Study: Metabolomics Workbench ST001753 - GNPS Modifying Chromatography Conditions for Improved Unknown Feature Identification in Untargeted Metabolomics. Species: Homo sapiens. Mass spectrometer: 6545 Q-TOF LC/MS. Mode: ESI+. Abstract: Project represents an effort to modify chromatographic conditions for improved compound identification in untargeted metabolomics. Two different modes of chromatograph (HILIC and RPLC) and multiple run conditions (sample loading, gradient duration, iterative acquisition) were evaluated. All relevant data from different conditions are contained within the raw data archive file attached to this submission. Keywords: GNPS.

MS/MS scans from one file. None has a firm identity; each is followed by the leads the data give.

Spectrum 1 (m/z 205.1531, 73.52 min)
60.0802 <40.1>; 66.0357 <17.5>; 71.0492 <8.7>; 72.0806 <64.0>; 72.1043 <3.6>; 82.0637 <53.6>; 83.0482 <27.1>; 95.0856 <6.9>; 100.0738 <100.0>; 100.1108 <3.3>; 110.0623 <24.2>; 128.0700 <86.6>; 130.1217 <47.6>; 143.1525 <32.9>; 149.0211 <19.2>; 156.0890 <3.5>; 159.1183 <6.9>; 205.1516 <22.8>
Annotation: Tentative composition C9H21N2O3+.
Peak assignments: 60.0802 C3H10N+ | 71.0492 C4H7O+ | 72.0806 C4H10N+ | 82.0637 C5H8N+ | 83.0482 C5H7O+ | 95.0856 C7H11+ | 128.0700 C6H10NO2+ (loss of C3H11NO) | 130.1217 C7H16NO+ (loss of C2H5NO2) | 143.1525 C8H19N2+ (loss of CH2O3)

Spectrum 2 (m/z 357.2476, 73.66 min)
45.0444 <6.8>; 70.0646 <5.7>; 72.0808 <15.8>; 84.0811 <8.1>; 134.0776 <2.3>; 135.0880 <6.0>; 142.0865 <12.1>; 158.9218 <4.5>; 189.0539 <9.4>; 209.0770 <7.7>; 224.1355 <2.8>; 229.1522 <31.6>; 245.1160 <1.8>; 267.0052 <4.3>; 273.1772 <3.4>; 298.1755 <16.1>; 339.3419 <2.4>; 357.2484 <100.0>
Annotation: Mass differences fit C3H9N to 298.1755. Fragments with one fitting formula: 84.0811 C5H10N+, 72.0808 C4H10N+, 70.0646 C4H8N+. Commonly read as 84.0811 (lysine or pipecolate immonium), 70.0646 (proline immonium), though other structures fit. Formula candidates: C17H33N4O4+ (score 0.12, explains 64%).

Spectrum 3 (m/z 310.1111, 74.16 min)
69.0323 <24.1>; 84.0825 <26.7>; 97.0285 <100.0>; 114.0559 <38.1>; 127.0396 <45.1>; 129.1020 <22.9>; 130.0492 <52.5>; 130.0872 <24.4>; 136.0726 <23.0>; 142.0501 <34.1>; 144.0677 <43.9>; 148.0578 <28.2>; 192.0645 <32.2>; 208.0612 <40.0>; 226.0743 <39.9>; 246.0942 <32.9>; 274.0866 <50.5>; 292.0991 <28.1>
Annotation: Ion C11H20NO9+, likely [M+H]+ of C11H19NO9; structure open.
Peak assignments: 69.0323 C4H5O+ | 97.0285 C5H5O2+ | 114.0559 C5H8NO2+ | 127.0396 C6H7O3+ | 130.0492 C5H8NO3+ | 130.0872 C6H12NO2+ | 142.0501 C6H8NO3+ | 192.0645 C10H10NO3+ | 208.0612 C10H10NO4+

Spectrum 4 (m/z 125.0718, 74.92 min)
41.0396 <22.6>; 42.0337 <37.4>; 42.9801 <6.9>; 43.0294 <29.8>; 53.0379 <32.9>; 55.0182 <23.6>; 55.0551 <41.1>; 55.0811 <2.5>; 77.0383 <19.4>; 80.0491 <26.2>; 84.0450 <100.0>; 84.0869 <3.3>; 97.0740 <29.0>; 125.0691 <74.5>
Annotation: Fragments with one fitting formula: 84.0450 C4H6NO+, 55.0551 C4H7+, 55.0182 C3H3O+, 42.0337 C2H4N+, 41.0396 C3H5+. Commonly read as 84.0450 (glutamate or glutamine fragment), though other structures fit.

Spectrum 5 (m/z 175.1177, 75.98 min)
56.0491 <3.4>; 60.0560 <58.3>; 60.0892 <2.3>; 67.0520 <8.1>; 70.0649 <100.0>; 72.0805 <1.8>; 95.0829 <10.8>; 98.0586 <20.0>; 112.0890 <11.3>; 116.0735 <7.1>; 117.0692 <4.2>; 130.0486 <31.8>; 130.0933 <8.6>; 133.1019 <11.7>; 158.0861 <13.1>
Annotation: [M+H]+ of C6H14N4O2, probably Arginine, NC(N)=NCCCC(N)C(=O)O.
Ranked candidates for C6H14N4O2 [M+H]+: Arginine, NC(N)=NCCCC(N)C(=O)O: 84% | none of these: 16%
Peak assignments: 70.0649 C4H8N+

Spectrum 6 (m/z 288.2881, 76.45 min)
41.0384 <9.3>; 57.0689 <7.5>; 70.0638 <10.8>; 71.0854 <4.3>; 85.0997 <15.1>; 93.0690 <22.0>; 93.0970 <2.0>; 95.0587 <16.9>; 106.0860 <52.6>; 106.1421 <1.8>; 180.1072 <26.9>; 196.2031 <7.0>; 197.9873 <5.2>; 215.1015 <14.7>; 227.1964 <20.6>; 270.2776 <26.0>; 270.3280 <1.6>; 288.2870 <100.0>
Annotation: The ion is C17H38NO2+.
Ranked candidates for C17H34O2 [M+NH4]+: Methyl hexadecanoate, CCCCCCCCCCCCCCCC(=O)OC: 27% | FA 17:0, CCCCCCCCCCCCCCCCC(=O)O: 5% | none of these: 68%
Peak assignments: 41.0384 C3H5+ | 57.0689 C4H9+ | 70.0638 C4H8N+ | 71.0854 C5H11+ | 85.0997 C6H13+ | 93.0690 C7H9+ | 106.0860 C4H12NO2+ | 270.2776 C17H36NO+ (loss of H2O) | 288.2870 C17H38NO2+ (precursor)

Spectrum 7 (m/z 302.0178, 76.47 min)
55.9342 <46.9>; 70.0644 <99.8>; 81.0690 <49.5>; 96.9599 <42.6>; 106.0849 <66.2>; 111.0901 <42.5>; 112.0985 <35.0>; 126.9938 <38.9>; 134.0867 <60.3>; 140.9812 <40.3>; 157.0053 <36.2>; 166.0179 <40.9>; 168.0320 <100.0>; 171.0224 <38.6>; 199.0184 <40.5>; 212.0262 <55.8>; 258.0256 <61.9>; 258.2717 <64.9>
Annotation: Fragments with one fitting formula: 70.0644 C4H8N+. Commonly read as 70.0644 (proline immonium), though other structures fit.

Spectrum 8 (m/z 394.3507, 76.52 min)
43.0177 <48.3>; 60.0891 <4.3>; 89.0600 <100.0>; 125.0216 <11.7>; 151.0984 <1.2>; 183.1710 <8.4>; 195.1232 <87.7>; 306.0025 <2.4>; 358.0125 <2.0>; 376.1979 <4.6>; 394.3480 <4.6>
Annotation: Ion C21H48NO5+, likely [M+NH4]+ of C21H44O5; structure open. Class: Organooxygen compounds.
Ranked candidates for C21H44O5 [M+NH4]+: 2-[2-[2-(2-tridecoxyethoxy)ethoxy]ethoxy]ethanol, CCCCCCCCCCCCCOCCOCCOCCOCCO: 16% | CCCCCCCCCCCC(C)OCCOCCOCCOCCO (in silico): 3% | none of these: 81%
Peak assignments: 43.0177 C2H3O+ | 195.1232 C8H19O5+ | 394.3480 C21H48NO5+ (precursor)

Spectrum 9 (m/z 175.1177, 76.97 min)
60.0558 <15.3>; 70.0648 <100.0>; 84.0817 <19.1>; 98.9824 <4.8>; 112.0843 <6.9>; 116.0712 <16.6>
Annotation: [M+H]+ of C6H14N4O2, probably Arginine, NC(N)=NCCCC(N)C(=O)O. Class: Carboxylic acids and derivatives.
Ranked candidates for C6H14N4O2 [M+H]+: Arginine, NC(N)=NCCCC(N)C(=O)O: 81% | none of these: 19%
Peak assignments: 70.0648 C4H8N+ | 84.0817 C5H10N+ (loss of CH5N3O2) | 116.0712 C5H10NO2+ (loss of CH5N3)

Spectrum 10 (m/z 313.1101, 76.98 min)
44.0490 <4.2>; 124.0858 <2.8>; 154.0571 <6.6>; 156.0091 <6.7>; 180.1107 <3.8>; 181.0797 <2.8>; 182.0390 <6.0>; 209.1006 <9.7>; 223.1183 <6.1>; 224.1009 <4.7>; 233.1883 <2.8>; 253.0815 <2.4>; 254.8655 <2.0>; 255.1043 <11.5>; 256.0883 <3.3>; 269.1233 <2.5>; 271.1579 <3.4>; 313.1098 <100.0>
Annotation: Mass differences fit CO2 to 269.1233. Fragments with one fitting formula: 44.0490 C2H6N+.

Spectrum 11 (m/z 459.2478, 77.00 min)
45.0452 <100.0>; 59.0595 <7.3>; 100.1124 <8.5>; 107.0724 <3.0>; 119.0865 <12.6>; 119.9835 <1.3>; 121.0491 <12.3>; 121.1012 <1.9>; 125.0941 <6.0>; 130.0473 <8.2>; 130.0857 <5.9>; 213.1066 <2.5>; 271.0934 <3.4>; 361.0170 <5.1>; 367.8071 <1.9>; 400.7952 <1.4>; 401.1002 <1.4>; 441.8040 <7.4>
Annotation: Fragments with one fitting formula: 100.1124 C6H14N+, 59.0595 C2H7N2+.

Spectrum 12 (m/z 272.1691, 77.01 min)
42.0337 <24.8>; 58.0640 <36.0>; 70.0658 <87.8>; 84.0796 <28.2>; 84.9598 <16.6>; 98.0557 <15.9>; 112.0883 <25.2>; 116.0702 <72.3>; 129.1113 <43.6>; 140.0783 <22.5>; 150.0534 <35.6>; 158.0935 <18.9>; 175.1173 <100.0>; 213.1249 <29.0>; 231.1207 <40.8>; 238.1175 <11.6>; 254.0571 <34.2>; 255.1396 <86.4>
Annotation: Ion C11H22N5O3+, likely [M+H]+ of C11H21N5O3; structure open. Class: Carboxylic acids and derivatives.
Ranked candidates for C11H21N5O3 [M+H]+: Prolylarginine, N=C(N)NCCCC(NC(=O)C1CCCN1)C(=O)O: 21% | NC(N)=NCCCC(N)C(=O)N1CCCC1C(=O)O: 17% | none of these: 62%
Peak assignments: 42.0337 C2H4N+ | 58.0640 C3H8N+ | 70.0658 C4H8N+ | 84.0796 C5H10N+ | 116.0702 C5H10NO2+ | 150.0534 C8H8NO2+ | 175.1173 C6H15N4O2+ (loss of C5H7NO) | 213.1249 C10H17N2O3+ (loss of CH5N3)

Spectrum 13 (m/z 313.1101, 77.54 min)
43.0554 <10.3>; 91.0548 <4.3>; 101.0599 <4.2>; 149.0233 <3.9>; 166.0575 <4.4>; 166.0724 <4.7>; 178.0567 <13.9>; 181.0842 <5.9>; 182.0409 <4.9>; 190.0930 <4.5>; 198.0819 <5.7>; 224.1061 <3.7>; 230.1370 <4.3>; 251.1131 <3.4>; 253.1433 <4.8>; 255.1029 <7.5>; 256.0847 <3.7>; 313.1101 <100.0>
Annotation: Fragments with one fitting formula: 91.0548 C7H7+, 43.0554 C3H7+. Commonly read as 91.0548 (benzyl or tropylium), though other structures fit.

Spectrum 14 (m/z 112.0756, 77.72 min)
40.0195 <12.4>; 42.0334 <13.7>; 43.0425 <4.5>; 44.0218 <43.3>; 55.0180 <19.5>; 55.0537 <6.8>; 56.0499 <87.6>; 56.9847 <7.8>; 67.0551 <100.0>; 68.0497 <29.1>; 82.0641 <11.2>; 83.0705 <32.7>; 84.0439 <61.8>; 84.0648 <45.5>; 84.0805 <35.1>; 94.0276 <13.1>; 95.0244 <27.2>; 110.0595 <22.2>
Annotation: Ion C6H10NO+, likely [M+H]+ of C6H9NO; structure open.
Ranked candidates for C6H9NO [M+H]+: 2,3,4,5-tetrahydropyridine-6-carbaldehyde, O=CC1=NCCCC1: 32% | 1,2,3,4-tetrahydropyridine-5-carbaldehyde, O=CC1=CNCCC1: 8% | none of these: 60%
Peak assignments: 40.0195 C2H2N+ (loss of C4H8O) | 42.0334 C2H4N+ (loss of C4H6O) | 55.0180 C3H3O+ (loss of C3H7N) | 55.0537 C4H7+ (loss of C2H3NO) | 56.0499 C3H6N+ (loss of C3H4O) | 67.0551 C5H7+ (loss of CH3NO) | 68.0497 C4H6N+ (loss of C2H4O) | 82.0641 C5H8N+ (loss of CH2O) | 84.0439 C4H6NO+ (loss of C2H4) | 84.0805 C5H10N+ (loss of CO)

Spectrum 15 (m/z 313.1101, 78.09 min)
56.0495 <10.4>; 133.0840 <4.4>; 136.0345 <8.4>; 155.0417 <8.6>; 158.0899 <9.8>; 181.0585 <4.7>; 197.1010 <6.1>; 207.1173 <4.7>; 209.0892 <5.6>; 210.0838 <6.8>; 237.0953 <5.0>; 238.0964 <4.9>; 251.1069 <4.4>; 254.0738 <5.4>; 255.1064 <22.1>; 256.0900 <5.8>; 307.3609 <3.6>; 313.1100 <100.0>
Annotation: Tentative composition C10H18N4NaO6+.
Ranked candidates for C10H18N4O6 [M+Na]+: NC(=O)CN(CCN(CC(N)=O)CC(=O)O)CC(=O)O: 14% | none of these: 86%
Peak assignments: 56.0495 C3H6N+ | 158.0899 C4H13N3NaO2+ | 181.0585 C6H10N2NaO3+ | 210.0838 C7H13N3NaO3+ | 237.0953 C8H14N4NaO3+ (loss of C2H4O3) | 254.0738 C8H13N3NaO5+ (loss of C2H5NO) | 313.1100 C10H18N4NaO6+ (precursor)

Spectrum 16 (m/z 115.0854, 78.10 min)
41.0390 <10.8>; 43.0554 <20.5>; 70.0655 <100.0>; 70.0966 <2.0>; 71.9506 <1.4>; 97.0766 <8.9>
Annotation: Tentative composition C5H11N2O+.
Ranked candidates for C5H12N2O2 [M+H-H2O]+: Ornithine, NCCCC(N)C(=O)O: 29% | none of these: 71%
Peak assignments: 41.0390 C3H5+ (loss of C2H6N2O) | 43.0554 C3H7+ (loss of C2H4N2O) | 70.0655 C4H8N+ (loss of CH3NO) | 97.0766 C5H9N2+ (loss of H2O)

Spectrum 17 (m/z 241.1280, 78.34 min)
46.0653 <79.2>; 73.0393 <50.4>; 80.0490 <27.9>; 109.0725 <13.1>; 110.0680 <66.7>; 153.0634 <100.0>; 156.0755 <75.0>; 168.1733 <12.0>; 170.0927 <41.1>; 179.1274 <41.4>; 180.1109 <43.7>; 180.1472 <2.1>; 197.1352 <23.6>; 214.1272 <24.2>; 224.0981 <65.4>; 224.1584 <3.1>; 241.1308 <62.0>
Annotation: Tentative composition C10H17N4O3+.

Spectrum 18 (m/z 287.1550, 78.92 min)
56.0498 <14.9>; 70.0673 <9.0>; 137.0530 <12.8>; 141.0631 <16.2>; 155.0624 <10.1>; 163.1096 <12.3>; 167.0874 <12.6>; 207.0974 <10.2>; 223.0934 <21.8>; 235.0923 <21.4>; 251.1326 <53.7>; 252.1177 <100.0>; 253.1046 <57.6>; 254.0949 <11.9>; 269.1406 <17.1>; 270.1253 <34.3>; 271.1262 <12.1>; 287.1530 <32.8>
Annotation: Mass differences fit H2O + NH3 to 252.1177. Fragments with one fitting formula: 56.0498 C3H6N+.

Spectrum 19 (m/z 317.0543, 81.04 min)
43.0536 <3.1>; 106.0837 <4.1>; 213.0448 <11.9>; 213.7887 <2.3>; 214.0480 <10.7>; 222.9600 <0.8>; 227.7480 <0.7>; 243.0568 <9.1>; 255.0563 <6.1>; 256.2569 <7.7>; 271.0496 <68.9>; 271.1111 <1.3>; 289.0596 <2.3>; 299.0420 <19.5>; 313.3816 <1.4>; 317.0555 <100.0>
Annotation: Mass differences fit CH2O2 to 271.0496. Formula candidates: C16H8F3N2O2+ (score 0.63, explains 73%); C10H13N4O6S+ (score 0.37, explains 78%). The first would be C16H7F3N2O2 as [M+H]+. Under C16H8F3N2O2+: main product ions: 299.0420 C16H6F3N2O+, 271.0496 C15H6F3N2+, 255.0563 C14H8FN2O2+.

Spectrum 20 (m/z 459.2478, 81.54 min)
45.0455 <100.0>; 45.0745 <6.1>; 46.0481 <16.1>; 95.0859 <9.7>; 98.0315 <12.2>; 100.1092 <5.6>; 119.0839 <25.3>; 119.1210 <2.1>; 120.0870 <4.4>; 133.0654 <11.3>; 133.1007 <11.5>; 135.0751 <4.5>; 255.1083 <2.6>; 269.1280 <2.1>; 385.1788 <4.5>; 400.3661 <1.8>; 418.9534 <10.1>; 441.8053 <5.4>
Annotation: Fragments with one fitting formula: 95.0859 C7H11+. Formula candidates: C25H35N2O6+ (score 0.18, explains 56%).

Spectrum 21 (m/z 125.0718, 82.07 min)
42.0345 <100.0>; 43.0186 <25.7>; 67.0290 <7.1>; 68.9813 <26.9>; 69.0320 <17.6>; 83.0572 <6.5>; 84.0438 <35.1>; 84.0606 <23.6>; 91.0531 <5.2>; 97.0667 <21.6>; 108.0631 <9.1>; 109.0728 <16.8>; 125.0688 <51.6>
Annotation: Fragments with one fitting formula: 67.0290 C3H3N2+, 43.0186 C2H3O+, 42.0345 C2H4N+.

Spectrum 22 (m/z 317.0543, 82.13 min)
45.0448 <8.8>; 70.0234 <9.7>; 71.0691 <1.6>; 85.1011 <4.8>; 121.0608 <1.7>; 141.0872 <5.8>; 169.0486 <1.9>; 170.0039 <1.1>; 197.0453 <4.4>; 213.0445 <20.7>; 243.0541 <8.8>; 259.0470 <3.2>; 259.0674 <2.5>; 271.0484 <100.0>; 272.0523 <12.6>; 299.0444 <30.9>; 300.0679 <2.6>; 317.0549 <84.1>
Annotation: Mass differences fit H2O to 299.0444, CH2O2 to 271.0484. Formula candidates: C10H13N4O6S+ (score 0.44, explains 77%).

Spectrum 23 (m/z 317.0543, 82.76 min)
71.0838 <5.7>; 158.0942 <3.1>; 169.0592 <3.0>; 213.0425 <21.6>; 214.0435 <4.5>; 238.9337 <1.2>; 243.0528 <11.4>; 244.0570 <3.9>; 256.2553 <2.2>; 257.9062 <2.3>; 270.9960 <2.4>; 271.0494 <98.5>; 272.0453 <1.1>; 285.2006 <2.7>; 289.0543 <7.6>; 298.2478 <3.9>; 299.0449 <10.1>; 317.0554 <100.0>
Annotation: Mass differences fit H2O to 299.0449, CH2O2 to 271.0494, C2H2O3 to 243.0528. Fragments with one fitting formula: 71.0838 C5H11+. Formula candidates: C10H13N4O6S+ (score 0.35, explains 69%).

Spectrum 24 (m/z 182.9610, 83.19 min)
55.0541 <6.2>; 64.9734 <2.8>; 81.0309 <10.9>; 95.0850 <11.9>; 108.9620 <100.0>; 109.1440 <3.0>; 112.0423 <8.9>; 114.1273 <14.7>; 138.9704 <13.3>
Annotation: Mass differences fit C2H2O3 to 108.9620.

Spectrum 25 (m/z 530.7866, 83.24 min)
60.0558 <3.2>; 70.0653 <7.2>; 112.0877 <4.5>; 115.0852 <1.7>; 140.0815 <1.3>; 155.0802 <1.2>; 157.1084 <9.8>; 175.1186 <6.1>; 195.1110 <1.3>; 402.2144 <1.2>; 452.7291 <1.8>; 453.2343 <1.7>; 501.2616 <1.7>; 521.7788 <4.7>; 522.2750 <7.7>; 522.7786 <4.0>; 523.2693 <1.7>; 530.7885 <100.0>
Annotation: Fragments with one fitting formula: 115.0852 C5H11N2O+, 70.0653 C4H8N+. Commonly read as 70.0653 (proline immonium), though other structures fit.
